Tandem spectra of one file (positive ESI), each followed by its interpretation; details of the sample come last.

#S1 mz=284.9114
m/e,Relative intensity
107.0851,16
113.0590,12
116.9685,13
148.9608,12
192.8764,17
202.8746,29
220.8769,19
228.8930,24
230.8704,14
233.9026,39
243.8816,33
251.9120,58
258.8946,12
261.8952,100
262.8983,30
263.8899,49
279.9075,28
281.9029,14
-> Likely inorganic or metal-containing ion. RT = 9.2 min

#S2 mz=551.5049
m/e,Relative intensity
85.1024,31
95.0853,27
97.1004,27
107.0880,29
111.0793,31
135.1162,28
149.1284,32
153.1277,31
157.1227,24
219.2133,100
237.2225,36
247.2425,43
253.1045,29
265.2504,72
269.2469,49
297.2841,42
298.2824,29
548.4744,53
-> Tentative composition C35H67O4+. RT = 9.3 min

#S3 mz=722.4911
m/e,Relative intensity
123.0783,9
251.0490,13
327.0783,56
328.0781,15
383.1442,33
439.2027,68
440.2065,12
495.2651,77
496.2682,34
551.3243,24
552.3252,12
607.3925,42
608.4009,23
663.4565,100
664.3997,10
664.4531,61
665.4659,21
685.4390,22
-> Tentative composition C44H69NO5P+. RT = 9.1 min.
Annotated peaks: 663.4565: C42H64O4P+ (C2H5NO lost); 607.3925: C38H56O4P+; 552.3252: C33H47NO4P+; 495.2651: C30H40O4P+; 439.2027: C26H32O4P+; 327.0783: C18H16O4P+

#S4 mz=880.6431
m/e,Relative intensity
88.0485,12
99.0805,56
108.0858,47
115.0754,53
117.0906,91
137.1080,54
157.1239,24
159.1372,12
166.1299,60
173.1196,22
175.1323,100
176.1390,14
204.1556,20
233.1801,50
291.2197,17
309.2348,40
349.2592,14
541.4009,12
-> Fragments with one fitting formula: 137.1080 C8H13N2+, 115.0754 C6H11O2+, 99.0805 C6H11O+. No confident formula. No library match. RT = 9.3 min

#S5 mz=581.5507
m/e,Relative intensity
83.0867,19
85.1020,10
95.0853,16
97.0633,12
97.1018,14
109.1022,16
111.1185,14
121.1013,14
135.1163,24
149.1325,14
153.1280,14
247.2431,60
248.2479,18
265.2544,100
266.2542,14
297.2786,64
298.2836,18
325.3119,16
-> Ion formula C37H73O4+; adduct and structure open. Class: Fatty Acyls. RT = 9.3 min.
Annotated peaks: 325.3119: C21H41O2+; 297.2786: C19H37O2+; 247.2431: C18H31+; 153.1280: C10H17O+; 149.1325: C11H17+; 135.1163: C10H15+; 121.1013: C9H13+; 109.1022: C8H13+; 97.1018: C7H13+; 95.0853: C7H11+; 85.1020: C6H13+

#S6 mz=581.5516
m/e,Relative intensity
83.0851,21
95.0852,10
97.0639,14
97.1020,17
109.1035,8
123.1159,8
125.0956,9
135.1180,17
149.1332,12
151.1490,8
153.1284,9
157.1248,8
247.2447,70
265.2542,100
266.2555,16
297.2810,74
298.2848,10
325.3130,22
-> Tentative composition C37H73O4+. A better scan would help confirm this. RT = 9.3 min

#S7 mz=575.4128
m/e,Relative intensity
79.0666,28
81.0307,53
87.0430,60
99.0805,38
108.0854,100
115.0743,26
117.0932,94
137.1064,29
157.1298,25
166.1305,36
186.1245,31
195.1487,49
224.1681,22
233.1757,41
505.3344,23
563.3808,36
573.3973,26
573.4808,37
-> Fragments with one fitting formula: 99.0805 C6H11O+. No confident formula. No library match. RT = 9.2 min

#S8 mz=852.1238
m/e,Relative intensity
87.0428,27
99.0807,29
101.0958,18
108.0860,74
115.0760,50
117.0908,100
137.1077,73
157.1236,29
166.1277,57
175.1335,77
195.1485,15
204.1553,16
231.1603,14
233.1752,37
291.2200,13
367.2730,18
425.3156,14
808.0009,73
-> Fragments with one fitting formula: 137.1077 C8H13N2+, 115.0760 C6H11O2+, 99.0807 C6H11O+. No confident formula. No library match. RT = 9.1 min

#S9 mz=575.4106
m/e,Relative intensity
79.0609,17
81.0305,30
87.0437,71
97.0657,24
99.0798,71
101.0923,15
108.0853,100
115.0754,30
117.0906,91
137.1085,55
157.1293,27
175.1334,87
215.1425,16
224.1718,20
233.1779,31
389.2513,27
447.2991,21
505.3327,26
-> Fragments with one fitting formula: 115.0754 C6H11O2+, 87.0437 C4H7O2+. No confident formula. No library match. RT = 9.1 min

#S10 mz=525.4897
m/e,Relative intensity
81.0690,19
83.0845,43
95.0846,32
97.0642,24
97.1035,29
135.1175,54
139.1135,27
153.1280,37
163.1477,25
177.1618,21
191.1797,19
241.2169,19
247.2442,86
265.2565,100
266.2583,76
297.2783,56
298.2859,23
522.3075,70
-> Tentative composition C33H65O4+. A better scan would help confirm this. RT = 9.2 min

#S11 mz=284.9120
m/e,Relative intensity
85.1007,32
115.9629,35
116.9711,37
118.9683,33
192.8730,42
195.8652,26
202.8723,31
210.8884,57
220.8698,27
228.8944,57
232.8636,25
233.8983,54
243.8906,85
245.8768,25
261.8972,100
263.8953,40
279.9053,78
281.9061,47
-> Likely inorganic or metal-containing ion. RT = 9.2 min

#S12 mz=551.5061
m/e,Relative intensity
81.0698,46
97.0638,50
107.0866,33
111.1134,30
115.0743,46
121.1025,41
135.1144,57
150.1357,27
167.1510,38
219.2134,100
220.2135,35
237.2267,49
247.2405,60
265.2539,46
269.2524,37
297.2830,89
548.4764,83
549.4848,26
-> Tentative composition C35H67O4+. A better scan would help confirm this. Some main peaks are unassigned, so the spectrum may be mixed. RT = 9.3 min

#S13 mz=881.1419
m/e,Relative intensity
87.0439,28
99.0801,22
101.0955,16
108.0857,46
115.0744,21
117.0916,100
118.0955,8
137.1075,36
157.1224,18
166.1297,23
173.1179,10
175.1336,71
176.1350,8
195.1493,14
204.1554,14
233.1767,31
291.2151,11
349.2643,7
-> Fragments with one fitting formula: 173.1179 C9H17O3+, 157.1224 C9H17O2+, 137.1075 C8H13N2+, 117.0916 C6H13O2+, 87.0439 C4H7O2+. No confident formula. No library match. RT = 9.3 min

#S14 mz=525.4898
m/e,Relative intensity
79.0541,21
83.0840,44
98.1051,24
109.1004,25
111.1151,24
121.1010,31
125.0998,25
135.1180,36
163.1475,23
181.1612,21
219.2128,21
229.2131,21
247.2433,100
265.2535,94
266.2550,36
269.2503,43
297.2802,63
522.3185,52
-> Tentative composition C33H65O4+. A better scan would help confirm this. RT = 9.2 min

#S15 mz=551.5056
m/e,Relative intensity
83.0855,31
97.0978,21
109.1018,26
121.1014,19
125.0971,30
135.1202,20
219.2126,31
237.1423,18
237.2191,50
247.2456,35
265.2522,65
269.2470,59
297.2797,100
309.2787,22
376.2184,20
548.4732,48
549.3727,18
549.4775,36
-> Tentative composition C35H67O4+. RT = 9.3 min

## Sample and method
Species: Homo sapiens
Mass spectrometer: maXis
Study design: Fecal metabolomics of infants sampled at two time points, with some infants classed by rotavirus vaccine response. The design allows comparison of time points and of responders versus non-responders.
Material: stool
Extract: ethanol extraction
Recent antibiotic use: <6 months
Clinical group: rotavirus vaccine responder
Study: CMI - UVA Fecal Metabolomics 10.11.2018
